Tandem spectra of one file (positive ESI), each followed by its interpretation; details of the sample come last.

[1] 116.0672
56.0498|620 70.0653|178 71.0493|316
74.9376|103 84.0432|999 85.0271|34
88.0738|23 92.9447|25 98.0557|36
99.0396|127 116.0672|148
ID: Mass differences fit NH3 to 99.0396. Formula: undetermined. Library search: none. RT 156 s.

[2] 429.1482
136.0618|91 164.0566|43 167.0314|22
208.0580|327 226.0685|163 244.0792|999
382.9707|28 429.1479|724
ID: Ion C16H26N2NaO10+, likely [M+Na]+ of C16H26N2O10; structure open. RT 165 s.

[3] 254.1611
70.0653|89 [C4H8N+] 97.0718|38 98.0558|90
125.0692|78 157.1335|12 166.1339|52 [C9H16N3+ loss of C2H4N2O2]
167.1179|265 [C9H15N2O+ loss of C2H5N3O] 194.1288|371 [C10H16N3O+ loss of CH4N2O] 195.1129|553 [C10H15N2O2+ loss of CH5N3]
212.1395|12 220.1080|26 237.1344|46 [C11H17N4O2+ loss of NH3]
254.1612|999 [C11H20N5O2+ precursor]
ID: Ion formula probably C11H20N5O2+. Another ion of the same compound would help confirm this. RT 166 s.

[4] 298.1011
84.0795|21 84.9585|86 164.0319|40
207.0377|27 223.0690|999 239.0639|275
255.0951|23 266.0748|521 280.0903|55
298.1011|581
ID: Mass differences fit CH4O to 266.0748, C2H5NO2 to 223.0690. Formula: undetermined. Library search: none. RT 170 s.

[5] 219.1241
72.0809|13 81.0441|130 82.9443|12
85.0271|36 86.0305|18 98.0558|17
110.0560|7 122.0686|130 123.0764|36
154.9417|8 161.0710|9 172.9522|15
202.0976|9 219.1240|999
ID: Ion formula probably C11H15N4O+. Another ion of the same compound would help confirm this. RT 172 s.

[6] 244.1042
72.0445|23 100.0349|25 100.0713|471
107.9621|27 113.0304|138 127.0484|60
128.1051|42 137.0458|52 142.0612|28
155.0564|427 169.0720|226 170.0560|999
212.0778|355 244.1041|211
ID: Mass differences fit CH4O to 212.0778, C2H5NO2 to 169.0720. Formula: undetermined. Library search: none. RT 179 s.

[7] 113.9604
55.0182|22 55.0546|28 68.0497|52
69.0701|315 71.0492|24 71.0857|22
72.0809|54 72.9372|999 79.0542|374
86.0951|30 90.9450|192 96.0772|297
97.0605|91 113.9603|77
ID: Formula: undetermined. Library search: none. RT 181 s.

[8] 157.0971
53.9395|113 55.0546|66 [C4H7+] 57.0702|172 [C4H9+]
59.0495|78 [C3H7O+ loss of C4H6N2O] 69.0700|200 [C5H9+ loss of C2H4N2O2] 70.0653|23 [C4H8N+ loss of C3H5NO2]
70.9419|32 72.0809|23 [C4H10N+ loss of C3H3NO2] 74.9376|18
83.0486|26 [C5H7O+ loss of C2H6N2O] 83.0849|72 [C6H11+ loss of CH2N2O2] 84.0796|56 [C5H10N+ loss of C2H3NO2]
86.0951|406 [C5H12N+ loss of C2HNO2] 86.9712|20 88.0737|22
88.9504|22 93.0665|25 97.0605|43
97.0969|134 98.0921|55 101.0546|21
101.0909|54 111.0763|19 111.0876|19
111.1127|73 113.1031|18 114.0880|25
115.0721|21 115.9607|38 121.0985|19
126.9536|83 133.9490|50 139.1118|20
144.9660|42 151.9605|23 157.0972|999 [C7H13N2O2+ precursor]
ID: Ion formula probably C7H13N2O2+. RT 186 s.

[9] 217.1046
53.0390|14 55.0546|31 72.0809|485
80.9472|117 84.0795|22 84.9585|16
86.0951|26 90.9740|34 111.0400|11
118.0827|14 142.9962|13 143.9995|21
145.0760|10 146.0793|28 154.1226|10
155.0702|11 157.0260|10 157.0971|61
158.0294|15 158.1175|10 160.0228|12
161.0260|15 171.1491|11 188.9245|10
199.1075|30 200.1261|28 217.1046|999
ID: Ion formula probably C8H18NaO5+. This spectrum alone may not be enough to confirm it. RT 189 s.

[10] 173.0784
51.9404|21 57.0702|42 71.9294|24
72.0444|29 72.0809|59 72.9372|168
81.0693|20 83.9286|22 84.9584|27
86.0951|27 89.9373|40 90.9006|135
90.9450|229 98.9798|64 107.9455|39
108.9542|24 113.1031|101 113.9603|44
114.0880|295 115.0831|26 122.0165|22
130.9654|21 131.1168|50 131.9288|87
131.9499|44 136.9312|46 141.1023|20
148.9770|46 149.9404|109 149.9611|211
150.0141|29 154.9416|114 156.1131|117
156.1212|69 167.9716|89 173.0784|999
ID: Ion formula probably C6H14NaO4+. This spectrum alone may not be enough to confirm it. RT 194 s.

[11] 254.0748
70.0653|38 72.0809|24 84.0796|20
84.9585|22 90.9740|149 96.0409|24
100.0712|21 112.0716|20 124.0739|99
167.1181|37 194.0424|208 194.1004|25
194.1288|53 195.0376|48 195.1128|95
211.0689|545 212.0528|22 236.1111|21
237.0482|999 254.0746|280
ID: Mass differences fit NH3 to 237.0482, HNCO to 211.0689. Formula: undetermined. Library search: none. RT 196 s.

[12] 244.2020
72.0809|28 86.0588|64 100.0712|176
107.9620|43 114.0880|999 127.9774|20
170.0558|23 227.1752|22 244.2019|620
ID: Ion formula C12H26N3O2+; adduct and structure open. A better scan would help confirm this. Much of the strong signal is not assigned to this ion. RT 198 s.

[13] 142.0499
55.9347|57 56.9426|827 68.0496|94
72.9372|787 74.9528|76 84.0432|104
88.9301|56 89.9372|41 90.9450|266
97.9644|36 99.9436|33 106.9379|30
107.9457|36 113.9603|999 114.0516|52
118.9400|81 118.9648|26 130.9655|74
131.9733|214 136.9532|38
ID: Ion formula probably C6H8NO3+. Another ion of the same compound would help confirm this. Much of the strong signal is not assigned to this ion. RT 210 s.

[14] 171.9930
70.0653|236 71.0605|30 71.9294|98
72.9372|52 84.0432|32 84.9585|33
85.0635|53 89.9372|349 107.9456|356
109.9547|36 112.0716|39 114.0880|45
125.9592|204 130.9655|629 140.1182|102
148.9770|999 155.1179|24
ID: Reads as inorganic or metal-containing ion. RT 212 s.

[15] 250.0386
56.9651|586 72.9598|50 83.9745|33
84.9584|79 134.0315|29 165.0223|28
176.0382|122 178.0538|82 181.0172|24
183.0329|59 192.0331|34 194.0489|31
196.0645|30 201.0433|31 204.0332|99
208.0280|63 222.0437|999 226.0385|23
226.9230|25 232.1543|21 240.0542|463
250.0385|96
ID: Likely calcium adduct ion: CaC10H12NO4+. RT 224 s.

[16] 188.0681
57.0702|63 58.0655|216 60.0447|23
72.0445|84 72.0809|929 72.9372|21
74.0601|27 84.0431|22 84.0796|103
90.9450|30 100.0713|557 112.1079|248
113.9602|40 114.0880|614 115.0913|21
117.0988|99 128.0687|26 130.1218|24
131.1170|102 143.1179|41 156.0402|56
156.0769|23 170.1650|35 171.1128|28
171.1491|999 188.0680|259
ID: Formula: undetermined. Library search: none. RT 229 s.

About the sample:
Source: Caenorhabditis elegans
Acquired on: Q Exactive HF
Sample metadata: genotype: cest-33 mutant; material: worm body (endo-metabolome); method: positive ion mode
Title: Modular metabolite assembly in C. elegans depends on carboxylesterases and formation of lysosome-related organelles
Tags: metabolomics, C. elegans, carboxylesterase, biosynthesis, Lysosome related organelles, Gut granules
